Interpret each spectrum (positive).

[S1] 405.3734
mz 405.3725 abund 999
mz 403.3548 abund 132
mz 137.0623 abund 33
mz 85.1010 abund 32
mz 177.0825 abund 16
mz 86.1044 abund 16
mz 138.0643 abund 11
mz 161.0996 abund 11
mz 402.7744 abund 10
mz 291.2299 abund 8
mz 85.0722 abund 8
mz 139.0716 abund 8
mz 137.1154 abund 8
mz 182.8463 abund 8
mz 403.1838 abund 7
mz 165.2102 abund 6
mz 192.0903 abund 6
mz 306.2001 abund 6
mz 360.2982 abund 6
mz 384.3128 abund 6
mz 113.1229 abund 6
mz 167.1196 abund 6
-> Low-mass fragments fit 85.1010 C6H13+. Tentative formulas, best first: C27H49O2+ (score 0.19, explains 28%). Retention 757 s.

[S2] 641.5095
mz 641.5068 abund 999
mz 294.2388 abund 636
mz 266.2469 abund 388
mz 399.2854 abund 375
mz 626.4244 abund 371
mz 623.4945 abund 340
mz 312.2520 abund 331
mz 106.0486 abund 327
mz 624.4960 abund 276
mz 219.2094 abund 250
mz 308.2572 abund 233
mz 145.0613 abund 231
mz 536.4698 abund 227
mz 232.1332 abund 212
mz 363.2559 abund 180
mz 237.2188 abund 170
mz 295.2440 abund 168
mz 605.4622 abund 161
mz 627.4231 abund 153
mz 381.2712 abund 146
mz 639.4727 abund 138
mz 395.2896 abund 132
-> The ion is C36H69N2O7+. Retention 757 s.

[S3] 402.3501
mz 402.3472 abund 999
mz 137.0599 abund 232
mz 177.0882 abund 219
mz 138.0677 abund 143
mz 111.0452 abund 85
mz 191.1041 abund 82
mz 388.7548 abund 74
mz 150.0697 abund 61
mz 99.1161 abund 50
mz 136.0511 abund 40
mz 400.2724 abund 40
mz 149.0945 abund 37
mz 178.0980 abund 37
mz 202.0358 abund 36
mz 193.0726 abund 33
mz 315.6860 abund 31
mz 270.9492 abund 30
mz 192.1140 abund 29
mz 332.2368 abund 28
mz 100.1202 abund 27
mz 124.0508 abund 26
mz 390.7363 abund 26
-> Low-mass fragments fit 137.0599 C8H9O2+, 99.1161 C7H15+. Retention 758 s.

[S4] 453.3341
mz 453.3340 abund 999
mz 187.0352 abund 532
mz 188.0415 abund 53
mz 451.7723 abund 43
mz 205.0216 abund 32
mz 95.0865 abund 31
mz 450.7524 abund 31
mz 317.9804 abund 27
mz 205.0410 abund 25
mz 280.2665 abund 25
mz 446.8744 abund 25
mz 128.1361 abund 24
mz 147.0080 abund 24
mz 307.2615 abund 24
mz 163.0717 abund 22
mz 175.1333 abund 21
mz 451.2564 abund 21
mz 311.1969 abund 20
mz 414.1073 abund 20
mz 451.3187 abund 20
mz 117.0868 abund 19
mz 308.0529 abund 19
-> Tentative formulas, best first: C23H50O6P+ (score 0.20, explains 43%). Retention 758 s.

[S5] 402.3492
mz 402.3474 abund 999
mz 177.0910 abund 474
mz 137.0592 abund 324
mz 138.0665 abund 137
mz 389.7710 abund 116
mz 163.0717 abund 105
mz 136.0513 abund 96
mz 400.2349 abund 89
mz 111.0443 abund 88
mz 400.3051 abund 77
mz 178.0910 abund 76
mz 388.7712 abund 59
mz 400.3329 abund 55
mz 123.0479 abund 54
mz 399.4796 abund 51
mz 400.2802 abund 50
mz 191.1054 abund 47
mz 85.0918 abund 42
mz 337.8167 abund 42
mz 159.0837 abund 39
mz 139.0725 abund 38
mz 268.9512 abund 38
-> Low-mass fragments fit 111.0443 C6H7O2+. Tentative formulas, best first: C23H49NO2P+ (score 0.10, explains 50%). Retention 759 s.

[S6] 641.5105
mz 294.2412 abund 999 = C18H32NO2+
mz 641.5076 abund 897 = precursor
mz 237.2213 abund 736 = C16H29O+
mz 623.5010 abund 578
mz 266.2462 abund 501 = C17H32NO+
mz 536.4645 abund 350 = C33H62NO4+ loss of C3H7NO3
mz 145.0591 abund 341
mz 312.2485 abund 243
mz 417.2936 abund 238 = C21H41N2O6+
mz 295.2493 abund 214
mz 308.2577 abund 214 = C19H34NO2+
mz 106.0506 abund 209
mz 624.5032 abund 205
mz 639.4477 abund 188
mz 381.2731 abund 173 = C21H37N2O4+
mz 399.2885 abund 159
mz 624.4495 abund 129
mz 284.2594 abund 127
mz 121.1018 abund 121 = C9H13+
mz 163.0695 abund 115
mz 330.2670 abund 115 = C21H34N2O+•
mz 219.2094 abund 102 = C16H27+
-> C36H69N2O7+; most likely C36H68N2O7 as [M+H]+. No structure assigned. Likely class: Carboxylic acids and derivatives. Estimated probability 0.96. Retention 760 s.
Possible structures for C36H68N2O7 [M+H]+ (probability): Topostin D (D640), CCCCCCCCCCCCCC(CC(=O)NCC(=O)NC(CO)C(=O)O)OC(=O)CCCCCCCCCCCC(C)C, p=0.14; CC(C)CCCCCCCCCCCC(=O)OC(CCCCCCCCCCC(C)C)CC(=O)NCC(=O)NC(CO)C(=O)O, p=0.14; NAGlySer 15:0/16:0, CCCCCCCCCCCCCCC(=O)OC(CCCCCCCC)CCCCCCC(=O)NCC(=O)NC(CO)C(=O)O, p=0.04; something else, p=0.68

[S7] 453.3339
mz 453.3343 abund 999 = precursor
mz 187.0364 abund 509 = C9H8NaO3+
mz 188.0389 abund 27
mz 205.0492 abund 24
-> Best ion formula, uncertain: C28H46NaO3+. Estimated probability 0.58. Retention 762 s.
Possible structures for C28H46O3 [M+Na]+ (probability): Cc1c(O)cc2c(c1C=O)OC(C)(CCCC(C)CCCC(C)CCCC(C)C)CC2, p=0.11; Cc1cc(O)c(C=O)c2c1OC(C)(CCCC(C)CCCC(C)CCCC(C)C)CC2, p=0.10; CC(=O)c1c(O)ccc2c1OC(C)(CCCC(C)CCCC(C)CCCC(C)C)CC2, p=0.06; CC(=O)c1cc2c(cc1O)OC(C)(CCCC(C)CCCC(C)CCCC(C)C)CC2, p=0.04; something else, p=0.69

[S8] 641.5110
mz 294.2421 abund 999 = C18H32NO2+
mz 237.2206 abund 886 = C16H29O+
mz 641.5117 abund 640 = precursor
mz 266.2470 abund 557 = C17H32NO+
mz 623.5012 abund 507
mz 399.2856 abund 347 = C21H39N2O5+
mz 145.0606 abund 314 = C5H9N2O3+
mz 381.2748 abund 288 = C21H37N2O4+
mz 106.0496 abund 270 = C3H8NO3+
mz 295.2451 abund 264
mz 312.2521 abund 240 = C18H34NO3+
mz 536.4663 abund 168 = C33H62NO4+ loss of C3H7NO3
mz 624.5096 abund 162
mz 330.2655 abund 154 = C21H34N2O+•
mz 238.2222 abund 150
mz 163.0709 abund 132 = C5H11N2O4+
mz 308.2595 abund 120
mz 116.0340 abund 105 = C4H6NO3+
mz 267.2524 abund 97
mz 417.2971 abund 84
mz 382.2767 abund 79
mz 400.2894 abund 62
-> C36H69N2O7+; most likely C36H68N2O7 as [M+H]+. No structure assigned. Likely class: Carboxylic acids and derivatives. Estimated probability 0.99. Retention 762 s.
Possible structures for C36H68N2O7 [M+H]+ (probability): Topostin D (D640), CCCCCCCCCCCCCC(CC(=O)NCC(=O)NC(CO)C(=O)O)OC(=O)CCCCCCCCCCCC(C)C, p=0.14; CC(C)CCCCCCCCCCCC(=O)OC(CCCCCCCCCCC(C)C)CC(=O)NCC(=O)NC(CO)C(=O)O, p=0.14; NAGlySer 15:0/16:0, CCCCCCCCCCCCCCC(=O)OC(CCCCCCCC)CCCCCCC(=O)NCC(=O)NC(CO)C(=O)O, p=0.04; something else, p=0.68

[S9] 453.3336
mz 453.3334 abund 999 = precursor
mz 187.0356 abund 659 = C9H8NaO3+
mz 188.0392 abund 71
mz 205.0461 abund 43
-> Best ion formula, uncertain: C28H46NaO3+. Estimated probability 0.58. Retention 763 s.
Possible structures for C28H46O3 [M+Na]+ (probability): Cc1c(O)cc2c(c1C=O)OC(C)(CCCC(C)CCCC(C)CCCC(C)C)CC2, p=0.11; Cc1cc(O)c(C=O)c2c1OC(C)(CCCC(C)CCCC(C)CCCC(C)C)CC2, p=0.10; CC(=O)c1c(O)ccc2c1OC(C)(CCCC(C)CCCC(C)CCCC(C)C)CC2, p=0.06; CC(=O)c1cc2c(cc1O)OC(C)(CCCC(C)CCCC(C)CCCC(C)C)CC2, p=0.04; something else, p=0.69

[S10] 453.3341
mz 453.3328 abund 999 = precursor
mz 187.0363 abund 593 = C9H8NaO3+
mz 188.0404 abund 47
mz 205.0470 abund 39
-> Best ion formula, uncertain: C28H46NaO3+. Estimated probability 0.58. Retention 764 s.
Possible structures for C28H46O3 [M+Na]+ (probability): Cc1c(O)cc2c(c1C=O)OC(C)(CCCC(C)CCCC(C)CCCC(C)C)CC2, p=0.11; Cc1cc(O)c(C=O)c2c1OC(C)(CCCC(C)CCCC(C)CCCC(C)C)CC2, p=0.10; CC(=O)c1c(O)ccc2c1OC(C)(CCCC(C)CCCC(C)CCCC(C)C)CC2, p=0.06; CC(=O)c1cc2c(cc1O)OC(C)(CCCC(C)CCCC(C)CCCC(C)C)CC2, p=0.04; something else, p=0.69

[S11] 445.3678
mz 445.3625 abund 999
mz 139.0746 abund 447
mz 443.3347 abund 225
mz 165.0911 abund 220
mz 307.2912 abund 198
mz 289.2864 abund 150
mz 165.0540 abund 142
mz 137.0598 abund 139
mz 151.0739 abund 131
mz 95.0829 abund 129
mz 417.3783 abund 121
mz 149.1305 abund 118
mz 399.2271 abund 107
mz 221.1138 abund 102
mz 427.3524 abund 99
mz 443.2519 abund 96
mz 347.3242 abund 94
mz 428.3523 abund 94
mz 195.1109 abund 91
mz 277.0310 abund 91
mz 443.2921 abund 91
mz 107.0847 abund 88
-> Low-mass fragments fit 165.0911 C10H13O2+, 137.0598 C8H9O2+, 107.0847 C8H11+. Retention 764 s.

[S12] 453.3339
mz 453.3344 abund 999 = precursor
mz 187.0363 abund 362 = C9H8NaO3+
mz 188.0385 abund 39
mz 205.0435 abund 32
-> Best ion formula, uncertain: C28H46NaO3+. Estimated probability 0.58. Retention 765 s.
Possible structures for C28H46O3 [M+Na]+ (probability): Cc1c(O)cc2c(c1C=O)OC(C)(CCCC(C)CCCC(C)CCCC(C)C)CC2, p=0.11; Cc1cc(O)c(C=O)c2c1OC(C)(CCCC(C)CCCC(C)CCCC(C)C)CC2, p=0.10; CC(=O)c1c(O)ccc2c1OC(C)(CCCC(C)CCCC(C)CCCC(C)C)CC2, p=0.06; CC(=O)c1cc2c(cc1O)OC(C)(CCCC(C)CCCC(C)CCCC(C)C)CC2, p=0.04; something else, p=0.69

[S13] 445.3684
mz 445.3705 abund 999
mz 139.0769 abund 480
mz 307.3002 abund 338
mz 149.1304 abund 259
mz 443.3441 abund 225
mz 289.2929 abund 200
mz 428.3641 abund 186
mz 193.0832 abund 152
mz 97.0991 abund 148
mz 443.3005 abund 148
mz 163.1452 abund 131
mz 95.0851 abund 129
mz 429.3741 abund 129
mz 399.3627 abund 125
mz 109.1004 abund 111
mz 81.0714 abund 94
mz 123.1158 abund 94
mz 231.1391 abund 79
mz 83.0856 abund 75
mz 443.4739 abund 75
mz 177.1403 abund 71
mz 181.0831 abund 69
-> Losses from the precursor: CH2O2 to 399.3627. Low-mass fragments fit 123.1158 C9H15+, 109.1004 C8H13+, 95.0851 C7H11+, 83.0856 C6H11+. Retention 765 s.

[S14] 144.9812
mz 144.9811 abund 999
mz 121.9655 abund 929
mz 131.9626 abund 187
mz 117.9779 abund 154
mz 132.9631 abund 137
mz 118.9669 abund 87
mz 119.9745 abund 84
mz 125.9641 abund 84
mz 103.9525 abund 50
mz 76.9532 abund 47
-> Likely inorganic or metal-containing ion. Estimated probability 0.80. Retention 766 s.

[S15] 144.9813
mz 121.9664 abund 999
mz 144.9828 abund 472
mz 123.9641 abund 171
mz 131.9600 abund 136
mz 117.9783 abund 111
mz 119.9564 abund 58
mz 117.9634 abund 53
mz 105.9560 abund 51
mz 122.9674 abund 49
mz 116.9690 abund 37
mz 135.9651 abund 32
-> Likely inorganic or metal-containing ion. Estimated probability 0.80. Retention 767 s.

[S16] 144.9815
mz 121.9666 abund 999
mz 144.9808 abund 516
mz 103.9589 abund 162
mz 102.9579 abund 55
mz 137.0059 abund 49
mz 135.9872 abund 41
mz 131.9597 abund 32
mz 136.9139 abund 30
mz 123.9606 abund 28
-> Likely inorganic or metal-containing ion. Estimated probability 0.80. Retention 768 s.

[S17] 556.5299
mz 556.5292 abund 999 = precursor
mz 538.5187 abund 342 = C34H68NO3+ loss of H2O
mz 270.2794 abund 136 = C17H36NO+
mz 520.5085 abund 129 = C34H66NO2+ loss of 2 H2O
mz 539.5217 abund 108
mz 284.2913 abund 79
mz 252.2689 abund 61 = C17H34N+
mz 271.2789 abund 42
mz 553.3544 abund 40
mz 554.4276 abund 40
mz 553.8448 abund 39
mz 521.5109 abund 38
mz 288.2888 abund 31 = C17H38NO2+
mz 240.2710 abund 30
mz 266.2839 abund 26 = C18H36N+
mz 554.5374 abund 25
mz 502.4906 abund 22
mz 554.3698 abund 21
mz 312.2873 abund 19 = C19H38NO2+
mz 540.5258 abund 19
mz 254.2412 abund 19
mz 536.4916 abund 19
-> C34H70NO4+; most likely C34H69NO4 as [M+H]+. No structure assigned. This scan alone may not settle the call. Estimated probability 0.89. Retention 770 s.

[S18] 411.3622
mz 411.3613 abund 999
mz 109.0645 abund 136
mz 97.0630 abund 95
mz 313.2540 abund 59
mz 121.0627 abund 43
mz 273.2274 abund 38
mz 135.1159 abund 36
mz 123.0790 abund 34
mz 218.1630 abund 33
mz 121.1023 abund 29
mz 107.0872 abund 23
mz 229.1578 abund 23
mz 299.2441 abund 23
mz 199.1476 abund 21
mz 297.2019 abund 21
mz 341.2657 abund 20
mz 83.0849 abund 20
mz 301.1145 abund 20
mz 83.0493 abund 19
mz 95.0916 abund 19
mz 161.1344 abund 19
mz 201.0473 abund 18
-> Best ion formula, uncertain: C29H47O+. This scan alone may not settle the call. Retention 773 s.

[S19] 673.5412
mz 355.2633 abund 999 = C24H35O2+
mz 373.2728 abund 973 = C24H37O3+
mz 356.2628 abund 337
mz 671.5267 abund 270
mz 374.2776 abund 255
mz 669.9343 abund 225
mz 670.5123 abund 189
mz 337.2545 abund 166
mz 392.2940 abund 137
mz 159.1142 abund 121
mz 391.2802 abund 113
mz 283.2636 abund 106 = C18H35O2+
mz 338.2609 abund 97
mz 373.2296 abund 86
mz 655.5291 abund 82 = C42H71O5+ loss of H2O
mz 147.1167 abund 80 = C11H15+
mz 163.1145 abund 73
mz 670.4359 abund 73
mz 149.1356 abund 72
mz 652.5026 abund 72
mz 575.5045 abund 64 = C37H67O4+ loss of C5H6O2
mz 235.1708 abund 62
-> Best ion formula, uncertain: C42H73O6+. Estimated probability 0.83. Retention 773 s.

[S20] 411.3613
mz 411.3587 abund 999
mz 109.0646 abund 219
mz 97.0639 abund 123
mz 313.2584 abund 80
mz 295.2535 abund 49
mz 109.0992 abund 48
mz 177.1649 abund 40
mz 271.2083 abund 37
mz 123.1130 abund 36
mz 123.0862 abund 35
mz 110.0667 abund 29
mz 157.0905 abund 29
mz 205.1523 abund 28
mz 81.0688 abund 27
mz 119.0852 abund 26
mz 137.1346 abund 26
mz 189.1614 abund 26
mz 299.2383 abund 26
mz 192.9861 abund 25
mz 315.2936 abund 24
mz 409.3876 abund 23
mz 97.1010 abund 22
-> Best ion formula, uncertain: C29H47O+. Retention 774 s.

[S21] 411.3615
mz 411.3600 abund 999 = precursor
mz 97.0648 abund 257 = C6H9O+
mz 109.0648 abund 211 = C7H9O+
mz 123.0809 abund 67 = C8H11O+
mz 203.1709 abund 61
mz 255.2120 abund 48
mz 177.1280 abund 46
mz 173.1335 abund 38
mz 313.2580 abund 36
mz 145.1015 abund 35 = C11H13+
mz 283.2594 abund 34
mz 191.1913 abund 33
mz 121.0607 abund 32
mz 163.1069 abund 32
mz 137.1309 abund 31
mz 146.9247 abund 29
mz 201.1237 abund 28
mz 362.2855 abund 28
mz 409.3466 abund 27
mz 253.1957 abund 26 = C19H25+ loss of C10H22O
mz 97.1069 abund 25
mz 217.1976 abund 24
-> C29H47O+; most likely C29H46O as [M+H]+. No structure assigned. Estimated probability 0.71. Retention 775 s.
Possible structures for C29H46O [M+H]+ (probability): Stigmasta-4,22-dien-3-one, CCC(C=CC(C)C1CCC2C3CCC4=CC(=O)CCC4(C)C3CCC12C)C(C)C, p=0.14; C=C(CCC(C)C1CCC2C3CCC4=CC(=O)CCC4(C)C3CCC12C)C(C)(C)C, p=0.10; CCC(=CCC(C)C)C(C)C1CCC2C3CCC4=CC(=O)CCC4(C)C3CCC12C, p=0.07; C=C(C)C(C)(C)CCC(C)C1CCC2C3CCC4=CC(=O)CCC4(C)C3CCC12C, p=0.05; CC=C(CCC(C)C1CCC2C3CCC4=CC(=O)CCC4(C)C3CCC12C)C(C)C, p=0.04; something else, p=0.60

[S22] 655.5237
mz 308.2590 abund 999 = C19H34NO2+
mz 280.2611 abund 480
mz 251.2366 abund 393 = C17H31O+
mz 106.0487 abund 391 = C3H8NO3+
mz 395.2880 abund 341 = C22H39N2O4+
mz 413.3012 abund 339 = C22H41N2O5+
mz 145.0609 abund 333 = C5H9N2O3+
mz 637.5147 abund 330 = C37H69N2O6+ loss of H2O
mz 326.2690 abund 249 = C19H36NO3+
mz 233.2252 abund 226 = C17H29+
mz 309.2589 abund 219
mz 638.5170 abund 173
mz 550.4837 abund 161 = C34H64NO4+ loss of C3H7NO3
mz 298.2746 abund 128 = C18H36NO2+
mz 414.3018 abund 123
mz 163.0701 abund 118 = C5H11N2O4+
mz 281.2650 abund 118
mz 396.2955 abund 85 = C19H42NO7+
mz 135.1186 abund 83
mz 431.3087 abund 81 = C22H43N2O6+
mz 330.2621 abund 80 = C18H36NO4+
mz 123.1134 abund 76
-> C37H71N2O7+; most likely C37H70N2O7 as [M+H]+. No structure assigned. Likely class: Carboxylic acids and derivatives. Estimated probability 0.97. Retention 775 s.
Possible structures for C37H70N2O7 [M+H]+ (probability): CC(C)CCCCCCCCCCCC(=O)OC(CCCCCCCCCCCC(C)C)CC(=O)NCC(=O)NC(CO)C(=O)O, p=0.30; NAGlySer 15:0/17:0, CCCCCCCCCCCCCCC(=O)OC(CCCCCCCC)CCCCCCCC(=O)NCC(=O)NC(CO)C(=O)O, p=0.05; something else, p=0.65

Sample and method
Sample origin: Mus musculus
Instrument: Bruker impact HD (Q-TOF)
This injection: time: embryonic day 17.5; material: feces
Dataset: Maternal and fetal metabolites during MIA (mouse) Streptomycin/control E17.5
